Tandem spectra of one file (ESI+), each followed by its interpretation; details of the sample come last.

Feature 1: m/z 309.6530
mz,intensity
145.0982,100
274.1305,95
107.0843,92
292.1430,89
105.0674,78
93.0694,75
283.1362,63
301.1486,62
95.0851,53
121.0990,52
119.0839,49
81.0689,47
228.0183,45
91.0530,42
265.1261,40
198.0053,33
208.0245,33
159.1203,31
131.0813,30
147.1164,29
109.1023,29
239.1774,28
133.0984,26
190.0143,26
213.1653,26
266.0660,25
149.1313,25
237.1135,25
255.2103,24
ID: Low-mass fragments fit 107.0843 C8H11+, 95.0851 C7H11+, 93.0694 C7H9+, 91.0530 C7H7+, 81.0689 C6H9+. Retention 5.5 min.

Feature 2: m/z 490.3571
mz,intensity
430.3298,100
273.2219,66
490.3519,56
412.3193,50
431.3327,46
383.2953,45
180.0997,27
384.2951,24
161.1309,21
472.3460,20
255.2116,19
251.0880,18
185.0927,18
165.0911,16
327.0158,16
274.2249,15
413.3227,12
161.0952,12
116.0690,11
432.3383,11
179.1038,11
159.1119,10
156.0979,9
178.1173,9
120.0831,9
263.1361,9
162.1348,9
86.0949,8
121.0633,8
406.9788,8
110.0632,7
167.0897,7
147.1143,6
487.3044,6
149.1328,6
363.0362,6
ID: Mass differences fit C2H4O2 to 430.3298. Low-mass fragments fit 161.1309 C12H17+, 116.0690 C5H10NO2+, 86.0949 C5H12N+. Retention 3.7 min.

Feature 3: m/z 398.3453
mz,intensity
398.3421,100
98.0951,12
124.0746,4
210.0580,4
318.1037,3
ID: Tentative composition C27H44NO+. (p = 0.76). Retention 4.1 min.
Annotated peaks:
  98.0951 C6H12N+
  124.0746 C7H10NO+
  398.3421 C27H44NO+ precursor

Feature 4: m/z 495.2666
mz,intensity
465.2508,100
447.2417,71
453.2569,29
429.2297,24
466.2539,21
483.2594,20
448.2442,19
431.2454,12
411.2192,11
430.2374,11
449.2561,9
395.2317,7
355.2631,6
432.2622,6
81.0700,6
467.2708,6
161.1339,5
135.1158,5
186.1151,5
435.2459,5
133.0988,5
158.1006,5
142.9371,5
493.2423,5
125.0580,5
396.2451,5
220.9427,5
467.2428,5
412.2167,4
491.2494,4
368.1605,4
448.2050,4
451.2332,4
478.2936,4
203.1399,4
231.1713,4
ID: Mass differences fit CH2O to 465.2508, CH2O2 + H2O to 431.2454. Low-mass fragments fit 135.1158 C10H15+, 81.0700 C6H9+. Retention 5.3 min.

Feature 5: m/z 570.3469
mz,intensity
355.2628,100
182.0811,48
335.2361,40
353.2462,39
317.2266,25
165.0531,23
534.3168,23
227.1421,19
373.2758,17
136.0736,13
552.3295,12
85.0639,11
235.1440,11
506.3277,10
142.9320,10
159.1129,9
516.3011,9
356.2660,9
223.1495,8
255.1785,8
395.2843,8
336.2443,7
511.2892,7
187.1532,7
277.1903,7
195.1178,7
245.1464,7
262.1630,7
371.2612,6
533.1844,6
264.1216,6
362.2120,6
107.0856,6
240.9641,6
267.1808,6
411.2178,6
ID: C33H48NO7+; most likely C33H47NO7 as [M+H]+. No structure assigned. Likely class: Steroids and steroid derivatives. (p = 0.78). Retention 4.8 min.
Annotated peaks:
  85.0639 C5H9O+
  107.0856 C8H11+
  136.0736 C8H10NO+
  165.0531 C9H9O3+
  182.0811 C9H12NO3+
  227.1421 C16H19O+
  262.1630 C12H24NO5+
  264.1216 C14H18NO4+
  335.2361 C24H31O+
  353.2462 C24H33O2+
  355.2628 C24H35O2+
  373.2758 C27H35N+•
  534.3168 C33H44NO5+ (loss of 2 H2O)
  552.3295 C33H46NO6+ (loss of H2O)
Ranked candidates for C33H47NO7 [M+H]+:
  CC(CCC(=O)NC(Cc1ccc(O)cc1)C(=O)O)C1CCC2C3C(O)CC4CC(=O)CCC4(C)C3CC(O)C12C (in silico): 0.12
  CC(CCC(=O)NC(Cc1ccc(O)cc1)C(=O)O)C1CCC2C3C(=O)CC4CC(O)CCC4(C)C3CC(O)C12C (in silico): 0.04
  none of these: 0.84

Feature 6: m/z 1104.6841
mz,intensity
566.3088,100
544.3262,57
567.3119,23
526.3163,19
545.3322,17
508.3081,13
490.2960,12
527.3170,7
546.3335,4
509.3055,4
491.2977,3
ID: The ion is C62H94N3O14+. Another ion of the same compound would help confirm this. Much of the strong signal is not assigned to this ion. Retention 5.5 min.

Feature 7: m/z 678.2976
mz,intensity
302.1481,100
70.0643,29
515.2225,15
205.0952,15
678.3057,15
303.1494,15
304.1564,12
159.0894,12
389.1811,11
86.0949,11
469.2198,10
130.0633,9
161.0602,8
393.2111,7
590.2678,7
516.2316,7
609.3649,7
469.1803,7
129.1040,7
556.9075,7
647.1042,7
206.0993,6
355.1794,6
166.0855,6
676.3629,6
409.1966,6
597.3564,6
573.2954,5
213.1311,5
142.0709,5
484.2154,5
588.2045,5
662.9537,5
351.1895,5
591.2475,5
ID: Low-mass fragments fit 86.0949 C5H12N+, 70.0643 C4H8N+. Retention 3.8 min.

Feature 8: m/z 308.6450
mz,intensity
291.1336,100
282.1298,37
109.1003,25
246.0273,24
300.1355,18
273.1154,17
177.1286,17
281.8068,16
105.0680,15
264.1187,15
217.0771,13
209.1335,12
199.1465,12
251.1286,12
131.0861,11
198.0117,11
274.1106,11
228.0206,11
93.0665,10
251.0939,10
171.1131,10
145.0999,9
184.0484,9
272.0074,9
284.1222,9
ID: Unassigned. Retention 5.2 min.

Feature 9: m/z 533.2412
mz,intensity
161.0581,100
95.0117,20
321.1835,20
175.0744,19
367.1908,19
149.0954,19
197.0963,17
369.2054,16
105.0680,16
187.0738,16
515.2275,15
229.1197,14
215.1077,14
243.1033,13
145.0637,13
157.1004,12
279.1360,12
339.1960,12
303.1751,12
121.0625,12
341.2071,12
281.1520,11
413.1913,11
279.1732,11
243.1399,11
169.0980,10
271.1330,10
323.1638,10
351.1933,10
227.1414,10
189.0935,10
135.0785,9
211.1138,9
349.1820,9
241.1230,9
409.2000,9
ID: Tentative composition C28H37O10+. (p = 0.65). Retention 3.8 min.
Annotated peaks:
  95.0117 C5H3O2+
  105.0680 C8H9+
  135.0785 C9H11O+
  145.0637 C10H9O+
  149.0954 C10H13O+
  157.1004 C12H13+
  161.0581 C10H9O2+
  175.0744 C11H11O2+
  187.0738 C12H11O2+
  227.1414 C16H19O+
  229.1197 C15H17O2+
  271.1330 C17H19O3+
  279.1360 C19H19O2+
  279.1732 C20H23O+
  281.1520 C19H21O2+
  321.1835 C22H25O2+
  323.1638 C21H23O3+
  341.2071 C22H29O3+
  349.1820 C16H29O8+
  351.1933 C23H27O3+
  369.2054 C23H29O4+
  409.2000 C25H29O5+
  413.1913 C24H29O6+
  515.2275 C28H35O9+ (loss of H2O)
Ranked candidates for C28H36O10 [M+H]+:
  Nomilinic acid, CC(=O)OC(CC(=O)O)C1(C)C(C(C)(C)O)CC(=O)C2(C)C1CCC1(C)C(c3ccoc3)OC(=O)C3OC312: 0.08
  12alpha-Hydroxyamoorstatin, CC(=O)OC1CC(O)C23COC(O)C1(C)C2CC(O)C1(C)C3C(=O)C(O)C2(C)C(c3ccoc3)CC3OC321: 0.06
  none of these: 0.86

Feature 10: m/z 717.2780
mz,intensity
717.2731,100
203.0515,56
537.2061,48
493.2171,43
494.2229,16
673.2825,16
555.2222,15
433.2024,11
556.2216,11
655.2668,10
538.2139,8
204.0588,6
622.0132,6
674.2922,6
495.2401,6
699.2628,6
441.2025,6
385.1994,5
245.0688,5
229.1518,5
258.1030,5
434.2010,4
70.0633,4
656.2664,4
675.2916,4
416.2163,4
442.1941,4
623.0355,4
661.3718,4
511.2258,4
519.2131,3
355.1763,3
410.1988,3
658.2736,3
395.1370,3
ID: C34H46NaO15+; most likely C34H46O15 as [M+Na]+. No structure assigned. (p = 0.89). Retention 3.8 min.
Annotated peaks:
  203.0515 C6H12NaO6+
  385.1994 C23H29O5+
  395.1370 C12H27O14+
  441.2025 C27H30NaO4+
  537.2061 C28H34NaO9+
  538.2139 C28H35NaO9+•
  556.2216 C28H37NaO10+•
  655.2668 C33H44NaO12+ (loss of CH2O3)
  673.2825 C33H46NaO13+ (loss of CO2)
  717.2731 C34H46NaO15+ precursor
Ranked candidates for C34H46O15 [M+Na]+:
  Nomilin glucoside, CC(=O)OC1CC(=O)OC(C)(C)C2CC(=O)C3(C)C(CCC(C)(C(OC4OC(CO)C(O)C(O)C4O)c4ccoc4)C34OC4C(=O)O)C12C: 0.27
  none of these: 0.73

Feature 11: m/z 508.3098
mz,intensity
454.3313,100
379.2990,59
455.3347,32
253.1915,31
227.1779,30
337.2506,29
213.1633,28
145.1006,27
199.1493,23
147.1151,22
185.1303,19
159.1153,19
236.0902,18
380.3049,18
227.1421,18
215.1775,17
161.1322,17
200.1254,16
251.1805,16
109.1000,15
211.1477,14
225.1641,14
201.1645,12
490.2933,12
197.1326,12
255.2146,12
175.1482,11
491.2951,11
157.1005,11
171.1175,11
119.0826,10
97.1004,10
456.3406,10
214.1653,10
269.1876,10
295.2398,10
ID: Tentative composition C31H42NO5+. Another ion of the same compound would help confirm this. (p = 0.75). Retention 5.5 min.
Annotated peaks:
  97.1004 C7H13+
  109.1000 C8H13+
  145.1006 C11H13+
  147.1151 C11H15+
  157.1005 C12H13+
  159.1153 C12H15+
  161.1322 C12H17+
  185.1303 C14H17+
  200.1254 C10H18NO3+
  211.1477 C16H19+
  213.1633 C16H21+
  215.1775 C16H23+
  227.1421 C16H19O+
  227.1779 C17H23+
  236.0902 C12H14NO4+
  253.1915 C19H25+
  269.1876 C19H25O+
  295.2398 C22H31+
  337.2506 C24H33O+
  379.2990 C27H39O+
  490.2933 C31H40NO4+ (loss of H2O)

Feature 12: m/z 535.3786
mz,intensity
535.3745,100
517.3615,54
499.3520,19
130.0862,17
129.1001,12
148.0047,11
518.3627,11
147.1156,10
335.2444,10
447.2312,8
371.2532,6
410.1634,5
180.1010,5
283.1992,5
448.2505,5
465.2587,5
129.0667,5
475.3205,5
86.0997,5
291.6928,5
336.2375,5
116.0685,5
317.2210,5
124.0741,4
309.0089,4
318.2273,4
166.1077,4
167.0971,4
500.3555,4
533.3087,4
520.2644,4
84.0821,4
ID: C30H51N2O6+; most likely C30H50N2O6 as [M+H]+. No structure assigned. (p = 0.82). Retention 4.0 min.
Annotated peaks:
  124.0741 C7H10NO+
  130.0862 C6H12NO2+
  147.1156 C11H15+
  180.1010 C10H14NO2+
  283.1992 C15H27N2O3+
  317.2210 C19H29N2O2+
  335.2444 C20H33NO3+•
  336.2375 C16H34NO6+
  499.3520 C30H47N2O4+ (loss of 2 H2O)
  517.3615 C30H49N2O5+ (loss of H2O)
  535.3745 C30H51N2O6+ precursor
Ranked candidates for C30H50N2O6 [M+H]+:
  CC(CCC(=O)NC(CCCCN)C(=O)O)C1CCC2C3C(=O)C(O)C4CC(O)CCC4(C)C3CCC12C (in silico): 0.10
  CC(CCC(=O)NC(CCCCN)C(=O)O)C1CCC2C3C(O)CC4CC(O)CCC4(C)C3CC(=O)C12C (in silico): 0.05
  none of these: 0.85

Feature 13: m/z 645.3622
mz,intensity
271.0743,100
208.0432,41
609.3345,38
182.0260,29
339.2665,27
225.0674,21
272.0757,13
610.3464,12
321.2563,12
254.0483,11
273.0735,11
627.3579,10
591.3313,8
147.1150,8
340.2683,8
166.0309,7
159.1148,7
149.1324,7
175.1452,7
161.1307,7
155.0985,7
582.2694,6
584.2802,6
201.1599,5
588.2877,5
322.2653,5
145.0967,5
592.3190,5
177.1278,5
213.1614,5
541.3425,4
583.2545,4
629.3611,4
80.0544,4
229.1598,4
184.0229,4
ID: Mass differences fit 2 H2O to 609.3345. Low-mass fragments fit 149.1324 C11H17+. Retention 5.4 min.

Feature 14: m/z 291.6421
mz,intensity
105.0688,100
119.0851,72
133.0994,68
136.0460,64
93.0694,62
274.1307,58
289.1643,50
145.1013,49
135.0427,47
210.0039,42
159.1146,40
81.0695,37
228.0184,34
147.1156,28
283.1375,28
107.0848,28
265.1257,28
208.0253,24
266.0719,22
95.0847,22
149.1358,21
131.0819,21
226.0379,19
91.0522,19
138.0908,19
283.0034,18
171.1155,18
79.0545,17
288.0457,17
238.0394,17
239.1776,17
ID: Low-mass fragments fit 81.0695 C6H9+, 79.0545 C6H7+. Retention 5.5 min.

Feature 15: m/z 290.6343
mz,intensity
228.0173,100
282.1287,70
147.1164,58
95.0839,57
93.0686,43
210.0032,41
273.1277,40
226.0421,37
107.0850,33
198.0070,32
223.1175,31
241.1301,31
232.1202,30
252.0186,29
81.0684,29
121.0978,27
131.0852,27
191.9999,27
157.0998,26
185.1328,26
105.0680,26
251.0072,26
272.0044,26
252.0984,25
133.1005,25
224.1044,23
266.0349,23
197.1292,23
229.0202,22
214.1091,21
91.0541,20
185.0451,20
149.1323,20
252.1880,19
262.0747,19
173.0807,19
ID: Not annotated. Retention 5.2 min.

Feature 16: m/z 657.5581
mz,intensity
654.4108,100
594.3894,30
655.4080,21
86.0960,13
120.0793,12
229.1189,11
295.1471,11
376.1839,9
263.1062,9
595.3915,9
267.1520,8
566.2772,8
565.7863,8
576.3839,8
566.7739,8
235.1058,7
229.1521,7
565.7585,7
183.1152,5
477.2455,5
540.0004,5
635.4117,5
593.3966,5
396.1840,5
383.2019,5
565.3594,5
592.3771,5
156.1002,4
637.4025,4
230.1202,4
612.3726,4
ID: Low-mass fragments fit 120.0793 C8H10N+, 86.0960 C5H12N+. Retention 3.7 min.

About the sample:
Source: Homo sapiens
MS platform: maXis
Preparation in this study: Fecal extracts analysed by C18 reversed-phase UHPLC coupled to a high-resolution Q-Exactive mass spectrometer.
Clinical group: Crohn's disease
Material: feces
Study: IBD Severity Part 2 Human Samples
Tags: Human, IBD, Fecal, Serum
